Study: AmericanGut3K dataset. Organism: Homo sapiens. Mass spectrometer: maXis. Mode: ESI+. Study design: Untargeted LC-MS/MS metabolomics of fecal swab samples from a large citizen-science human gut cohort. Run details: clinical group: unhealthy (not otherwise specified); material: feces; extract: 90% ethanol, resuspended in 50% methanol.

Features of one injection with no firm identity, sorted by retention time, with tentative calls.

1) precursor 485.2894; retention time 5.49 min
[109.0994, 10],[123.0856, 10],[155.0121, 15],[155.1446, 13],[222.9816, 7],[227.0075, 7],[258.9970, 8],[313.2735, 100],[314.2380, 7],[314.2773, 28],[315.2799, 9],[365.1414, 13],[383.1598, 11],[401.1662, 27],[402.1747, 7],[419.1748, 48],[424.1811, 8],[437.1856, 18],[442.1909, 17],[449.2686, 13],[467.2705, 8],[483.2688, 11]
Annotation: The ion is C22H46O9P+. This scan alone may not settle the call.

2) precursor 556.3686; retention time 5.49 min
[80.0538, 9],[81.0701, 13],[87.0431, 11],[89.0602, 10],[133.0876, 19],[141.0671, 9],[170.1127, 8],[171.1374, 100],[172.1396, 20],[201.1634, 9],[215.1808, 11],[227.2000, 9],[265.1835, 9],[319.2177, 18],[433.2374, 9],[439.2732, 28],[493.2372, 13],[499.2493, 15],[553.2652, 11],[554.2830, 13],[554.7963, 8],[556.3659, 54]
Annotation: [M+NH4]+ of C26H50O11, probably CCCCCCCCCC(=O)OCCOCCOCCOCCOCCOCCOCCOCC(=O)O. Likely class: Carboxylic acids and derivatives. This scan alone may not settle the call.
Fragment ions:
- 81.0701 C6H9+
- 87.0431 C4H7O2+
- 89.0602 C4H9O2+
- 171.1374 C10H19O2+ from *OC(=O)CCCCCCCCC
- 201.1634 C15H21+
- 227.2000 C14H27O2+
- 556.3659 precursor
Chance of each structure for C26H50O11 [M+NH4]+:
- CCCCCCCCCC(=O)OCCOCCOCCOCCOCCOCCOCCOCC(=O)O (72%)
- none of these (28%)

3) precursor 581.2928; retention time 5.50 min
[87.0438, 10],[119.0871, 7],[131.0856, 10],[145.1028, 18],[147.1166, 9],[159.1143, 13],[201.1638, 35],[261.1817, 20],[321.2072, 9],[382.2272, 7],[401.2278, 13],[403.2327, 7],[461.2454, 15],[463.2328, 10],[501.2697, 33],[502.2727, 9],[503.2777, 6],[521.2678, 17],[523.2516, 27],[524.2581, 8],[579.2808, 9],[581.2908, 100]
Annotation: Best ion formula, uncertain: C28H46NaO11+.
Fragment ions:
- 87.0438 C4H7O2+
- 131.0856 C10H11+
- 147.1166 C11H15+
- 201.1638 C15H21+
- 261.1817 C15H26NaO2+
- 401.2278 C22H34NaO5+ (loss of C6H12O6)
- 403.2327 C20H35O8+ (loss of C8H11NaO3)
- 463.2328 C25H35O8+ (loss of C3H11NaO3)
- 501.2697 C25H41O10+ (loss of C3H5NaO)
- 581.2908 precursor

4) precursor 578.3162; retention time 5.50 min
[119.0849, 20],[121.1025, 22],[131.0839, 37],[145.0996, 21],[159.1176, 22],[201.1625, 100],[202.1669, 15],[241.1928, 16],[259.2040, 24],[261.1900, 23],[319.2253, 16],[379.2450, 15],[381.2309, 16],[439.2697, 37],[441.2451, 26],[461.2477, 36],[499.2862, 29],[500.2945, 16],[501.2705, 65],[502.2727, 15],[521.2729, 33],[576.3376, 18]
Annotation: Best ion formula, uncertain: C27H48NO12+. This scan alone may not settle the call.

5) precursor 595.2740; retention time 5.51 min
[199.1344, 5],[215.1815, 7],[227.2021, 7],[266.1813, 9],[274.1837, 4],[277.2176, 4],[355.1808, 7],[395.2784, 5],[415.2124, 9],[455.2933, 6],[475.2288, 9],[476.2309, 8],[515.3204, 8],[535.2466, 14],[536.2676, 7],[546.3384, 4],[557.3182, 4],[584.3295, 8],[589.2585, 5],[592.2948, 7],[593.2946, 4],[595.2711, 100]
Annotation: Best ion formula, uncertain: C28H44NaO12+. This scan alone may not settle the call.

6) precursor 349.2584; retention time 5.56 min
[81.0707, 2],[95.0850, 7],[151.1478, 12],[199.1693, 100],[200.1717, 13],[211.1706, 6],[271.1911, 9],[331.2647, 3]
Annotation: [M+H]+ of C18H36O6, probably 2-[2-[2-(2-hydroxyethoxy)ethoxy]ethoxy]ethyl decanoate, CCCCCCCCCC(=O)OCCOCCOCCOCCO. Likely class: Fatty Acyls.
Fragment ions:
- 95.0850 C7H11+
- 151.1478 C11H19+ (loss of C7H18O6)
- 199.1693 C12H23O2+ from *CCOC(=O)CCCCCCCCC
- 271.1911 C15H27O4+ (loss of C3H10O2)
Chance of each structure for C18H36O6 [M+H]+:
- 2-[2-[2-(2-hydroxyethoxy)ethoxy]ethoxy]ethyl decanoate, CCCCCCCCCC(=O)OCCOCCOCCOCCO (71%)
- none of these (29%)

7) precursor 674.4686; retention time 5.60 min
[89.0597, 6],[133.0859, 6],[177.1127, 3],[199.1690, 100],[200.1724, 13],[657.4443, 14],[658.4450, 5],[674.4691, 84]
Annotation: [M+NH4]+ of C32H64O13, probably CCCCCCCCCC(=O)OCCOCCOCCOCCOCCOCCOCCOCCOCCOCCOCCO.
Fragment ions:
- 89.0597 C4H9O2+ from *CCOCCO
- 199.1690 C12H23O2+ from *CCOC(=O)CCCCCCCCC
- 657.4443 C32H65O13+ (loss of NH3)
- 674.4691 precursor
Chance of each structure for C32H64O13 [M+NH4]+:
- CCCCCCCCCC(=O)OCCOCCOCCOCCOCCOCCOCCOCCOCCOCCOCCO (76%)
- none of these (24%)

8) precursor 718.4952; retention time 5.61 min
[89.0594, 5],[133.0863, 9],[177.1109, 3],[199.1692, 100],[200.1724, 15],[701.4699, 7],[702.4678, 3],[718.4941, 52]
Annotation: Tentatively CCCCCCCCCC(=O)OCCOCCOCCOCCOCCOCCOCCOCCOCCOCCOCCOCCO (C34H68O14, [M+NH4]+).
Fragment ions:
- 89.0594 C4H9O2+
- 199.1692 C12H23O2+
- 701.4699 C34H69O14+ (loss of NH3)
- 718.4941 precursor
Chance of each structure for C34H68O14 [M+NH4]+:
- CCCCCCCCCC(=O)OCCOCCOCCOCCOCCOCCOCCOCCOCCOCCOCCOCCO (63%)
- none of these (37%)

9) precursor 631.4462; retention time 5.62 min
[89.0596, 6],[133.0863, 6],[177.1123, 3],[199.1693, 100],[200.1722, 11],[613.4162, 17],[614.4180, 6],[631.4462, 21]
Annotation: Fragments with one fitting formula: 89.0596 C4H9O2+. Tentative formulas, best first: C40H59N2O4+ 0.67. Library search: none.

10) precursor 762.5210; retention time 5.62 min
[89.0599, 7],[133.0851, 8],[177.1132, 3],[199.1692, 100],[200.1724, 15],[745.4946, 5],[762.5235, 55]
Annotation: [M+NH4]+ of C36H72O15, probably CCCCCCCCCC(=O)OCCOCCOCCOCCOCCOCCOCCOCCOCCOCCOCCOCCOCCO.
Fragment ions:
- 89.0599 C4H9O2+ from *CCOCCO
- 199.1692 C12H23O2+ from *CCOC(=O)CCCCCCCCC
- 745.4946 C36H73O15+ (loss of NH3)
- 762.5235 precursor
Chance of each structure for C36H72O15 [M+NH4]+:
- CCCCCCCCCC(=O)OCCOCCOCCOCCOCCOCCOCCOCCOCCOCCOCCOCCOCCO (73%)
- none of these (27%)

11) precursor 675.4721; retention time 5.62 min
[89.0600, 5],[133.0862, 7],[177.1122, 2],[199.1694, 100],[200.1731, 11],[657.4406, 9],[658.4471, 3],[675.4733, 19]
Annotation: Tentatively CCCCCCCCCC(=O)OCCOCCOCCOCCOCCOCCOCCOCCOCCOCCOCCO (C32H64O13, [M+NH4]+). What was isolated is the M+1 isotope of that ion.

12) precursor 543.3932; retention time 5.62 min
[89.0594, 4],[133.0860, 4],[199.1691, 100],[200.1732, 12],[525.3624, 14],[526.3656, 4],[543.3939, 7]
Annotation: Tentatively 2-Nonylquinolin-4(1h)-One, CCCCCCCCCc1cc(=O)c2ccccc2[nH]1 or a related isomer (C18H25NO, [2M+H]+). Another ion of the same compound would help confirm this.
Fragment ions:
- 199.1691 C12H23O2+
- 543.3939 precursor

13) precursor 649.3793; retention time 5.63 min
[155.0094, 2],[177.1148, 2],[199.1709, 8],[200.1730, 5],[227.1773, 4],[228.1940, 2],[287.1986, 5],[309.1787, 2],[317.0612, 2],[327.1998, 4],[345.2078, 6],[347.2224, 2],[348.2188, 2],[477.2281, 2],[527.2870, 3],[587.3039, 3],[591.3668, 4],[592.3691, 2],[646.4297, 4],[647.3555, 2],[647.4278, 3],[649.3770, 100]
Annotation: Best ion formula, uncertain: C30H58NaO13+. This scan alone may not settle the call.

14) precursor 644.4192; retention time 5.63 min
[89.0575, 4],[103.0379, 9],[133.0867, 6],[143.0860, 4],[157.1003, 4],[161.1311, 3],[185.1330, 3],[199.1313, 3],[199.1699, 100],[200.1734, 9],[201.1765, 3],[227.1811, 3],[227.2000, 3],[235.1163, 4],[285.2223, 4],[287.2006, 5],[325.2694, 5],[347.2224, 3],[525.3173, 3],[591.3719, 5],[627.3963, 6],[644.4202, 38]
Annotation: [M+NH4]+ of C30H58O13, probably CCCCCCCCCC(=O)OCCOCCOCCOCCOCCOCCOCCOCCOCCOCC(=O)O.
Fragment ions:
- 103.0379 C4H7O3+ from *CCOCC(=O)O
- 143.0860 C11H11+
- 199.1699 C12H23O2+ from *CCOC(=O)CCCCCCCCC
- 287.2006 C19H27O2+
- 591.3719 C30H55O11+ (loss of 2 H2O + NH3)
- 627.3963 C30H59O13+ (loss of NH3)
- 644.4202 precursor
Chance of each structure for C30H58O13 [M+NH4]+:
- CCCCCCCCCC(=O)OCCOCCOCCOCCOCCOCCOCCOCCOCCOCC(=O)O (74%)
- none of these (26%)

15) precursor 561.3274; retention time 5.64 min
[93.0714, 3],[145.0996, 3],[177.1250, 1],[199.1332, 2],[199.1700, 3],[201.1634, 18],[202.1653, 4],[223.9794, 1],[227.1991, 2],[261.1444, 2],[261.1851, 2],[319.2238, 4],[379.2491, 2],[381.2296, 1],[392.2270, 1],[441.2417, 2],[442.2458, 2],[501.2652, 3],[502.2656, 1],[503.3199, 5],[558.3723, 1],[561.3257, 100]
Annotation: Ion C26H50NaO11+, likely [M+Na]+ of C26H50O11; structure open. This scan alone may not settle the call.
Fragment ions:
- 177.1250 C10H18NaO+
- 199.1332 C11H19O3+
- 199.1700 C12H23O2+
- 201.1634 C15H21+
- 227.1991 C14H27O2+
- 261.1851 C17H25O2+
- 319.2238 C18H32NaO3+
- 501.2652 C23H42NaO10+ (loss of C3H8O)
- 561.3257 precursor
Chance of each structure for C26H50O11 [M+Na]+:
- CCCCCCCCCC(=O)OCCOCCOCCOCCOCCOCCOCCOCC(=O)O (38%)
- none of these (62%)
